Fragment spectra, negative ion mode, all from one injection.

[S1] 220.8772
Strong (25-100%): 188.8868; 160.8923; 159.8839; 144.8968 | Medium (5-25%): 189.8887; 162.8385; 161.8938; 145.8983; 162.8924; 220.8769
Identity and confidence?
Likely inorganic or metal-containing ion. Estimated probability 0.80. RT 28.9 min. CE 21.5.

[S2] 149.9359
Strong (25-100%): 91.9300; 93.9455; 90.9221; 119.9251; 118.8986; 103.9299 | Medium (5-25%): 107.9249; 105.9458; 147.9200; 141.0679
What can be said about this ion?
Likely inorganic or metal-containing ion. Estimated probability 0.80. RT 28.9 min. CE 21.5.

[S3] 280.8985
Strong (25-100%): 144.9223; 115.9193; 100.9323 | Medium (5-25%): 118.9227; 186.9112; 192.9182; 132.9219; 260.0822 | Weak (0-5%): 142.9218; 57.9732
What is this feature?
Likely inorganic or metal-containing ion. Estimated probability 0.80. RT 28.9 min. CE 21.5.

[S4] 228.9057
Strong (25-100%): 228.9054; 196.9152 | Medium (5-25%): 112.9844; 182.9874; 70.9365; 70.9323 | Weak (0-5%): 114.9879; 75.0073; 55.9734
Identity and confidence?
Likely inorganic or metal-containing ion. Estimated probability 0.80. RT 28.9 min. CE 21.5.

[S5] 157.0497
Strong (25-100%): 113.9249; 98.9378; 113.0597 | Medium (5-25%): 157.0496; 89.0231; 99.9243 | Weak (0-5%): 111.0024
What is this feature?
Likely inorganic or metal-containing ion. Estimated probability 0.80. The spectrum may be mixed. RT 28.9 min. CE 21.5.

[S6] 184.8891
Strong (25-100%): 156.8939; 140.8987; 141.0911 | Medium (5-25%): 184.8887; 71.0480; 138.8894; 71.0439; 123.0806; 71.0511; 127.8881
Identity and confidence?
Precursor loses CO to 156.8939, CO2 to 140.8987. Formula: undetermined. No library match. The spectrum may be mixed. RT 28.9 min. CE 21.5.

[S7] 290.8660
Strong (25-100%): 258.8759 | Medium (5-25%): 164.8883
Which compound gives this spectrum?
Likely inorganic or metal-containing ion. This scan alone may not settle the call. Estimated probability 0.78. RT 28.9 min. CE 21.5.

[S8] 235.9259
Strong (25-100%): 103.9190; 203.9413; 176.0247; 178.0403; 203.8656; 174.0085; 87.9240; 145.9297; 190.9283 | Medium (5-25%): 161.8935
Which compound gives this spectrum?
Likely inorganic or metal-containing ion. Estimated probability 0.80. RT 28.9 min. CE 21.5.

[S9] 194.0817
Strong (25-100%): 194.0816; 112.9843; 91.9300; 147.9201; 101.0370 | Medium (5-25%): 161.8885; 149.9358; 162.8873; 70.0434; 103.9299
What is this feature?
Likely inorganic or metal-containing ion. Estimated probability 0.80. The spectrum may be mixed. RT 28.9 min. CE 21.5.

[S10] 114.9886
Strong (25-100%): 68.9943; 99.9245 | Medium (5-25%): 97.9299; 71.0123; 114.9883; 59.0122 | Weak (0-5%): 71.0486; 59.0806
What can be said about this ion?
Likely inorganic or metal-containing ion. This scan alone may not settle the call. Estimated probability 0.78. The spectrum may be mixed. RT 28.9 min. CE 21.5.

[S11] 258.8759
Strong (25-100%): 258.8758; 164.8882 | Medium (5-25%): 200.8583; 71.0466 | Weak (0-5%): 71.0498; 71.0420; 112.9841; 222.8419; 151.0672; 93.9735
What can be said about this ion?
Likely inorganic or metal-containing ion. Estimated probability 0.80. RT 28.9 min. CE 21.5.

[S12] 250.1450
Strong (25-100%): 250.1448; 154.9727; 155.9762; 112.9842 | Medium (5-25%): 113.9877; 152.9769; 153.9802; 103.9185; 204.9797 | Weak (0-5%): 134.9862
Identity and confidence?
Likely inorganic or metal-containing ion. Estimated probability 0.80. The spectrum may be mixed. RT 28.9 min. CE 21.5.

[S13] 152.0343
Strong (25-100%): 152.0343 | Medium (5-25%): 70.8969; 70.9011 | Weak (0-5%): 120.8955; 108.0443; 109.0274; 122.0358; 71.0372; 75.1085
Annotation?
Precursor loses HNCO to 109.0274, CO2 to 108.0443. Formula: undetermined. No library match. RT 29.0 min. CE 21.5.

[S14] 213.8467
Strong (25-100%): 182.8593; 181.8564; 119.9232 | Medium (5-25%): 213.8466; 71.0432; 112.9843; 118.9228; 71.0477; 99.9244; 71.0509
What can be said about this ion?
Likely inorganic or metal-containing ion. Estimated probability 0.80. The spectrum may be mixed. RT 29.0 min. CE 21.5.

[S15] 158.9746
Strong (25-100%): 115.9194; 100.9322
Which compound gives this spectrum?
Likely inorganic or metal-containing ion. Estimated probability 0.80. RT 29.0 min. CE 21.5.

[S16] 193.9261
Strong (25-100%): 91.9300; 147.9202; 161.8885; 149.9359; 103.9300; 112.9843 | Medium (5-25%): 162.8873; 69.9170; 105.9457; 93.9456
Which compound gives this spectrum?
Likely inorganic or metal-containing ion. Estimated probability 0.80. RT 29.0 min. CE 21.5.

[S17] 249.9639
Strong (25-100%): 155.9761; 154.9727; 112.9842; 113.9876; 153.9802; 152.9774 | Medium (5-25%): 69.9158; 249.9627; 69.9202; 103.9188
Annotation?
Likely inorganic or metal-containing ion. Estimated probability 0.80. The spectrum may be mixed. RT 29.0 min. CE 21.5.

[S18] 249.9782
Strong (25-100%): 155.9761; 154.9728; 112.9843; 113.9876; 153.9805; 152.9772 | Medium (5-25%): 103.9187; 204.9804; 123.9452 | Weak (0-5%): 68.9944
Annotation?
Likely inorganic or metal-containing ion. Estimated probability 0.80. The spectrum may be mixed. RT 29.0 min. CE 21.5.

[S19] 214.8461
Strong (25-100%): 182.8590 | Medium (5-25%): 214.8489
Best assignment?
Likely inorganic or metal-containing ion. This scan alone may not settle the call. Estimated probability 0.78. The spectrum may be mixed. RT 29.0 min. CE 21.5.

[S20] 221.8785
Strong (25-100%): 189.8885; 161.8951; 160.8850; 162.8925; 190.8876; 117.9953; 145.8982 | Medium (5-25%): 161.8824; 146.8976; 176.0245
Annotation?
Likely inorganic or metal-containing ion. Estimated probability 0.80. RT 29.0 min. CE 21.5.

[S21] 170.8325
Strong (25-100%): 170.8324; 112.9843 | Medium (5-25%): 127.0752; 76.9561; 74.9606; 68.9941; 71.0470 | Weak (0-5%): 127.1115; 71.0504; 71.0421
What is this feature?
Likely inorganic or metal-containing ion. Estimated probability 0.80. The spectrum may be mixed. RT 29.0 min. CE 21.5.

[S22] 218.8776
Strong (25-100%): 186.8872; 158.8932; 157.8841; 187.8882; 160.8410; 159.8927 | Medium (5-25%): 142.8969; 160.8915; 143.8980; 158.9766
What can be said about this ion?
Likely inorganic or metal-containing ion. Estimated probability 0.80. RT 29.0 min. CE 21.5.

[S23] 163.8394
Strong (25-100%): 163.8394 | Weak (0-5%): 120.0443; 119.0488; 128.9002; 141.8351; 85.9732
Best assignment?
Likely inorganic or metal-containing ion. This scan alone may not settle the call. Estimated probability 0.78. RT 29.0 min. CE 21.5.

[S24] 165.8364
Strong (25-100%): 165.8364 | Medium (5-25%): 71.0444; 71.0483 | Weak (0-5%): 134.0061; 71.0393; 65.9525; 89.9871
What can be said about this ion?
Likely inorganic or metal-containing ion. This scan alone may not settle the call. Estimated probability 0.78. The spectrum may be mixed. RT 29.0 min. CE 21.5.

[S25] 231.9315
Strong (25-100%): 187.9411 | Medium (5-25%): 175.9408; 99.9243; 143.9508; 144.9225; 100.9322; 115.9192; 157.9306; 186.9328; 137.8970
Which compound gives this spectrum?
Likely inorganic or metal-containing ion. Estimated probability 0.80. RT 29.0 min. CE 21.5.

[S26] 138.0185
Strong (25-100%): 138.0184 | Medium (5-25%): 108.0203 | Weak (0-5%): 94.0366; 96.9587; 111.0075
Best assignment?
Likely inorganic or metal-containing ion. This scan alone may not settle the call. Estimated probability 0.78. RT 29.0 min. CE 21.5.

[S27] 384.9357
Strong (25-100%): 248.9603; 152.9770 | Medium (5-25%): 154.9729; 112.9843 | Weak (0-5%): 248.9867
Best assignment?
Likely inorganic or metal-containing ion. Estimated probability 0.80. RT 29.0 min. CE 21.5.

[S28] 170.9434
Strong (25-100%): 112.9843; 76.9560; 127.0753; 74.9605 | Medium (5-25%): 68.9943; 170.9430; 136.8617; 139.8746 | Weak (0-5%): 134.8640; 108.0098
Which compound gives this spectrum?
Likely inorganic or metal-containing ion. Estimated probability 0.80. The spectrum may be mixed. RT 29.0 min. CE 21.5.

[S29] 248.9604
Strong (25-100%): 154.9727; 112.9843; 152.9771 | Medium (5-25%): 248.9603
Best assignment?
Likely inorganic or metal-containing ion. Estimated probability 0.80. RT 29.0 min. CE 21.5.

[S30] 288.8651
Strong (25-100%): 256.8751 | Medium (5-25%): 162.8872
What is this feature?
Likely inorganic or metal-containing ion. This scan alone may not settle the call. Estimated probability 0.78. RT 29.1 min. CE 21.5.

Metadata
Sample origin: Solanum lycopersicum
MS platform: Thermo Q Exactive Plus Orbitrap
Preparation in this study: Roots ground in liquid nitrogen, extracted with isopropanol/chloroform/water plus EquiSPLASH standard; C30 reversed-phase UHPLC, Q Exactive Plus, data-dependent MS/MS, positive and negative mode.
Run details: material: roots; extract: isopropanol/chloroform/methanol lipid extraction; treatment: control (no waterlogging); strain: Moneymaker; method: C30 reversed phase, negative mode
Project: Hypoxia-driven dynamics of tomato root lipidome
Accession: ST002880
